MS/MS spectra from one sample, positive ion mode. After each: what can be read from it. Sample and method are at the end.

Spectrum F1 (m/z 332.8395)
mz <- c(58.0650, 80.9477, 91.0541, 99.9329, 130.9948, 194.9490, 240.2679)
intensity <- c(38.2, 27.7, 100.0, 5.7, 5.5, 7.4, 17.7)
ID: Low-mass fragments fit 91.0541 C7H7+, 58.0650 C3H8N+. Commonly read as 91.0541 (benzyl or tropylium), though other structures fit. Observed at 8.4 min. Energy setting: 50.

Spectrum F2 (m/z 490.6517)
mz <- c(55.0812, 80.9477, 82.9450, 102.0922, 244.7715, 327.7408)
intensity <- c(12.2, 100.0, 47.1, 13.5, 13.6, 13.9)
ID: Likely inorganic or metal-containing ion. Estimated probability 0.65. Observed at 8.4 min. Energy setting: 50.

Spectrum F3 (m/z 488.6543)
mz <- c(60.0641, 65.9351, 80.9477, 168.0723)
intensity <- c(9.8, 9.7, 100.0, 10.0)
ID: Likely inorganic or metal-containing ion. Estimated probability 0.65. Observed at 8.4 min. Energy setting: 50.

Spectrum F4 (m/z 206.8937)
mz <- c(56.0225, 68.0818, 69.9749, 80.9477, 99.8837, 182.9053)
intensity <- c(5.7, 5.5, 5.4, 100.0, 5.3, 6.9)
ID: Likely inorganic or metal-containing ion. Estimated probability 0.65. Observed at 8.4 min. Energy setting: 50.

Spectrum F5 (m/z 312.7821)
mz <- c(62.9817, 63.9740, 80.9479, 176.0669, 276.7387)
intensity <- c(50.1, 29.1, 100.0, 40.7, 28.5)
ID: Likely inorganic or metal-containing ion. Estimated probability 0.65. The spectrum may be mixed. Observed at 8.4 min. Energy setting: 50.

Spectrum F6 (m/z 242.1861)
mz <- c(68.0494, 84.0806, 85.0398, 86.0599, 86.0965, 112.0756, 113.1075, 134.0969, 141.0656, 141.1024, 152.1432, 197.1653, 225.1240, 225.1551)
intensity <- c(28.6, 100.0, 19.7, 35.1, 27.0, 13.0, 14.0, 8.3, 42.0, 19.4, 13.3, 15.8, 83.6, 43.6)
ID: Ion C12H24N3O2+, likely [M+H]+ of C12H23N3O2; structure open. Estimated probability 0.76. The spectrum may be mixed. Observed at 8.4 min. Energy setting: 50.
Candidates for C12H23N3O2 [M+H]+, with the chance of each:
  3-(4-aminobutyl)-6-(2-methylpropyl)piperazine-2,5-dione, CC(C)CC1NC(=O)C(CCCCN)NC1=O: 29%
  3-(4-aminobutyl)-6-[(2S)-butan-2-yl]piperazine-2,5-dione, CCC(C)C1NC(=O)C(CCCCN)NC1=O (in silico): 9%
  other: 62%
Peak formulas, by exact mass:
  68.0494: C4H6N+
  84.0806: C5H10N+
  85.0398: C3H5N2O+
  86.0599: C4H8NO+
  86.0965: C5H12N+
  112.0756: C6H10NO+
  113.1075: C6H13N2+
  134.0969: C9H12N+
  141.0656: C6H9N2O2+
  141.1024: C7H13N2O+
  152.1432: C10H18N+ loss of C2H6N2O2
  197.1653: C11H21N2O+ loss of CH3NO

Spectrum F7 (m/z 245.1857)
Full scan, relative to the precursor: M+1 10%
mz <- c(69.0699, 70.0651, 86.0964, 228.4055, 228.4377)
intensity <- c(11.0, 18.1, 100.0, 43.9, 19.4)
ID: Tentatively H-Leu-Ile-OH, CCC(C)C(NC(=O)C(N)CC(C)C)C(=O)O or a related isomer (C12H24N2O3, [M+H]+). Likely class: Carboxylic acids and derivatives. Estimated probability 0.58. Observed at 8.5 min. Energy setting: 50.
Peak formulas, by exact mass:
  69.0699: C5H9+
  70.0651: C4H8N+
  86.0964: C5H12N+

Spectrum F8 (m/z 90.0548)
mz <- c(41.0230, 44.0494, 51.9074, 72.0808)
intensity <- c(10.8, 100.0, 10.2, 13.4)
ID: Ion C3H8NO2+, likely [M+H]+ of C3H7NO2; structure open. This scan alone may not settle the call. Estimated probability 0.78. Observed at 8.5 min. Energy setting: 50.
Candidates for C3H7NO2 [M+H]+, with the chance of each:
  Sarcosine, CNCC(=O)O: 33%
  other: 67%
Peak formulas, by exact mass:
  44.0494: C2H6N+ loss of CH2O2

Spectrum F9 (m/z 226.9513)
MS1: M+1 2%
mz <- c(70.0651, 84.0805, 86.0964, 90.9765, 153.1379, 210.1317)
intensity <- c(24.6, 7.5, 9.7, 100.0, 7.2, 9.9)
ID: Likely salt cluster ion: C3H3O6Na4+. This scan alone may not settle the call. Estimated probability 0.95. Observed at 8.5 min. Energy setting: 50.

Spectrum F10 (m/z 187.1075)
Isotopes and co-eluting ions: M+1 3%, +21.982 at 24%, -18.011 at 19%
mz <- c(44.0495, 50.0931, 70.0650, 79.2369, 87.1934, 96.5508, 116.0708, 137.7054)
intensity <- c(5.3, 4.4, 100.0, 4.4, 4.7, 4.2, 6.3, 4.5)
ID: Ion C8H15N2O3+, likely [M+H]+ of C8H14N2O3; structure open. Likely class: Carboxylic acids and derivatives. Estimated probability 0.99. Observed at 8.5 min. Energy setting: 50.
Candidates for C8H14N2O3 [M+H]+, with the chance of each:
  Alanyl-proline, CC(N)C(=O)N1CCCC1C(=O)O: 37%
  other: 63%
Peak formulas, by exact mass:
  44.0495: C2H6N+
  70.0650: C4H8N+
  116.0708: C5H10NO2+ loss of C3H5NO

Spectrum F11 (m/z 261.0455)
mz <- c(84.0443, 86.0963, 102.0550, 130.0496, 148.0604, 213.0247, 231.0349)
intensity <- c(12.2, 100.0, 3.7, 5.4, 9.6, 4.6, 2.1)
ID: Formula candidates: C9H14N2O3PS+ (score 0.74, explains 80%); C10H14ClN2O2S+ (score 0.08, explains 72%). The first would be C9H13N2O3PS as [M+H]+. The spectrum may be mixed. Observed at 8.5 min. Energy setting: 50.

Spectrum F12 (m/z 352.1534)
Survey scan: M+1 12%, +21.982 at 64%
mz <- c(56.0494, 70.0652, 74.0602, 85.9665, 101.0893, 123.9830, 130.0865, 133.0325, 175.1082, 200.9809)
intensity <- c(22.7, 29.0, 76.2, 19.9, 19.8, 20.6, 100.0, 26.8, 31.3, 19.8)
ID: Ion C13H26N3O6S+, likely [M+H]+ of C13H25N3O6S; structure open. This scan alone may not settle the call. Estimated probability 0.88. Observed at 8.5 min. Energy setting: 50.
Candidates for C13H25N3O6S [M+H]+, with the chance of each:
  Thr-Thr-Met, CSCCC(NC(=O)C(NC(=O)C(N)C(C)O)C(C)O)C(=O)O: 44%
  other: 56%
Peak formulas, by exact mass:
  56.0494: C3H6N+
  70.0652: C4H8N+
  74.0602: C3H8NO+
  130.0865: C6H12NO2+
  133.0325: C5H9O2S+
  175.1082: C7H15N2O3+

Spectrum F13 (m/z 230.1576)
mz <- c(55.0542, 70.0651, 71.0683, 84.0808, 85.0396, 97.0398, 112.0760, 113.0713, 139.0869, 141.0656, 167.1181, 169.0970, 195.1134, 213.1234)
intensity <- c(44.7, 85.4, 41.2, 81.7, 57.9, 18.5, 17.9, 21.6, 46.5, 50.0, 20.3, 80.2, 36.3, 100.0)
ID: Best ion formula, uncertain: C11H21N2O3+. What was isolated is the M+1 isotope of that ion. Estimated probability 0.60. The spectrum may be mixed. Observed at 8.5 min. Energy setting: 50.

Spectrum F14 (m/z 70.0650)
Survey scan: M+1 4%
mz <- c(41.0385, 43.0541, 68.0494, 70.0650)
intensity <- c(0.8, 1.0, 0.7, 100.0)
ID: Ion formula C4H8N+; adduct and structure open. Estimated probability 0.99. Observed at 8.5 min. Energy setting: 50.
Peak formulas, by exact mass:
  41.0385: C3H5+ loss of CH3N
  43.0541: C3H7+ loss of HCN
  70.0650: C4H8N+ (precursor)

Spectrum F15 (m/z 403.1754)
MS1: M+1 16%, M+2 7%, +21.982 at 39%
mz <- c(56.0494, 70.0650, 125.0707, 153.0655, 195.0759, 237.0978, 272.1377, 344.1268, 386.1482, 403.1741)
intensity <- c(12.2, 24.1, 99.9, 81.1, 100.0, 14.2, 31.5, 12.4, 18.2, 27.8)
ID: Losses from the precursor: NH3 to 386.1482. Formula candidates: C15H27N6O5S+ (score 0.69, explains 100%). The first would be C15H26N6O5S as [M+H]+. Under C15H27N6O5S+: peaks explained: 386.1482 C15H24N5O5S+, 344.1268 C14H22N3O5S+, 237.0978 C10H13N4O3+, 195.0759 C9H11N2O3+, 153.0655 C7H9N2O2+, 125.0707 C6H9N2O+, 70.0650 C4H8N+, 56.0494 C3H6N+. Observed at 8.5 min. Energy setting: 50.

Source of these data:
Organism or sample type: Escherichia coli
MS platform: Thermo Orbitrap Exploris 240
Dose: 4x MIC
Material: culture supernatant
Time: 4 h
Strain: clinical isolate
Data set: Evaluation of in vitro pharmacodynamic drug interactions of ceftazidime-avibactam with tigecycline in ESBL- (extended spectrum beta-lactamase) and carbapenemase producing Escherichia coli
